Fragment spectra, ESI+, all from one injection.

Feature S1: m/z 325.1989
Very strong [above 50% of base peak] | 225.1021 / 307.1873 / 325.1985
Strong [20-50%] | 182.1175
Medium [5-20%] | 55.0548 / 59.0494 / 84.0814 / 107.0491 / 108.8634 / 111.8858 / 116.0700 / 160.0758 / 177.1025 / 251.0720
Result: Fragments with one fitting formula: 107.0491 C7H7O+, 84.0814 C5H10N+, 59.0494 C3H7O+, 55.0548 C4H7+. No confident formula. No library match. Eluted at 3.4 min.

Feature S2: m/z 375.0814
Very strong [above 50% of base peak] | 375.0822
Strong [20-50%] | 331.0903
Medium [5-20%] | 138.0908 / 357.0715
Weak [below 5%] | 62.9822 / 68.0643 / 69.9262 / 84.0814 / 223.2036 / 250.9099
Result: Mass differences fit H2O to 357.0715. Fragments with one fitting formula: 84.0814 C5H10N+. No confident formula. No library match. Eluted at 3.4 min.

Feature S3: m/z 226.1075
Very strong [above 50% of base peak] | 126.0551 [C6H8NO2+] / 226.1079 [C11H16NO4+ precursor]
Strong [20-50%] | 55.0548 [C4H7+] / 90.9767 / 101.0599 [C5H9O2+] / 166.0862 [C9H12NO2+ loss of C2H4O2]
Medium [5-20%] | 83.0494 [C5H7O+] / 84.9602 / 143.9978 / 162.0074
Weak [below 5%] | 61.0526 / 76.0408 / 81.0358 / 109.9577 / 117.8492 / 140.8320
Result: Ion formula probably C11H16NO4+. Eluted at 3.5 min.
Structure candidates for C11H15NO4 [M+H]+, most likely first: 5-(3-hydroxy-2-methyl-4-oxo-1-pyridinyl)pentanoic acid, Cc1c(O)c(=O)ccn1CCCCC(=O)O (0.35); other (0.65)

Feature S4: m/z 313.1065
Very strong [above 50% of base peak] | 107.0492 [C7H7O+] / 277.0859 [C18H13O3+ loss of 2 H2O] / 295.0963 [C18H15O4+ loss of H2O]
Strong [20-50%] | 249.0911 [C17H13O2+ loss of CH2O2 + H2O] / 267.1016 [C17H15O3+ loss of CH2O2]
Medium [5-20%] | 145.0649 [C10H9O+] / 173.0598 [C11H9O2+] / 221.0965 [C16H13O+ loss of C2H4O4] / 225.0913 [C15H13O2+ loss of C3H4O3] / 231.0805 [C17H11O+ loss of CH6O4] / 253.0859 [C16H13O3+ loss of C2H4O2] / 259.0755 [C18H11O2+ loss of 3 H2O] / 278.0898 / 296.0998 / 313.1065 [C18H17O5+ precursor]
Weak [below 5%] | 121.0286 / 147.0444 / 207.0801 / 219.0624 / 219.0837 / 250.0942 / 268.1054
Result: Likely formula C18H16O5 ([M+H]+, ion C18H17O5+). Eluted at 3.4 min.

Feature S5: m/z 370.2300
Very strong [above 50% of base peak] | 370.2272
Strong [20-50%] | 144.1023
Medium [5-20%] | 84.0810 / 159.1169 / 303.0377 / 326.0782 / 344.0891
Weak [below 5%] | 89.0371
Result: Fragments with one fitting formula: 159.1169 C12H15+, 144.1023 C7H14NO2+, 84.0810 C5H10N+. Commonly read as 84.0810 (lysine or pipecolate immonium), though other structures fit. No confident formula. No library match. Eluted at 3.4 min.

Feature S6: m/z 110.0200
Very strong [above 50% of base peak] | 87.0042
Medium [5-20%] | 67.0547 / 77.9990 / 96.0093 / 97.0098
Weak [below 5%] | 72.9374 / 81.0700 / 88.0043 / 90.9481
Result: Reads as magnesium adduct ion (MgC2H4N3O+). This scan alone may not settle the call. Eluted at 3.4 min.

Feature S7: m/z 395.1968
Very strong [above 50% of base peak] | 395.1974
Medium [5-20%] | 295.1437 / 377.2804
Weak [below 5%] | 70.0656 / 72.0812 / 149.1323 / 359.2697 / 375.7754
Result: Fragments with one fitting formula: 149.1323 C11H17+, 72.0812 C4H10N+, 70.0656 C4H8N+. Commonly read as 70.0656 (proline immonium), though other structures fit. No confident formula. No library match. Eluted at 3.5 min.

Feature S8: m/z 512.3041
Very strong [above 50% of base peak] | 124.0427 [C3H10NO2S+] / 206.0845 [C8H16NO3S+] / 335.2372 [C24H31O+]
Strong [20-50%] | 458.2736 [C27H40NO3S+ loss of 3 H2O]
Medium [5-20%] | 209.1323 [C16H17+] / 227.1416 / 253.1586 [C18H21O+] / 261.1637 [C20H21+] / 317.2292 [C21H33S+] / 367.2578
Weak [below 5%] | 53.0099 / 57.9775 / 95.0857 [C7H11+] / 152.8589 / 233.9584 / 336.2421 / 431.1023 / 502.8284
Result: Likely formula C27H45NO6S ([M+H]+, ion C27H46NO6S+). Eluted at 3.4 min.
Structure candidates for C27H45NO6S [M+H]+, most likely first: CC(CCC(=O)NCCS(C)(=O)=O)C1CCC2C3C(=O)CC4CC(O)CCC4(C)C3CC(O)C12C (in silico) (0.18); other (0.82)

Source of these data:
Species: Rattus norvegicus
Mass spectrometer: Q Exactive
Study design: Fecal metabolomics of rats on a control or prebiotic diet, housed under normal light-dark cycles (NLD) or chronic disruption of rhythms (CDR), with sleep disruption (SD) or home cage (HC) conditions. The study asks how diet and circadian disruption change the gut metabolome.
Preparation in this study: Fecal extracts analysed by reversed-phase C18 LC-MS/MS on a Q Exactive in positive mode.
Treatment: prebiotic diet
Material: feces
Dataset: ONR Primary - Rat - fecal
MassIVE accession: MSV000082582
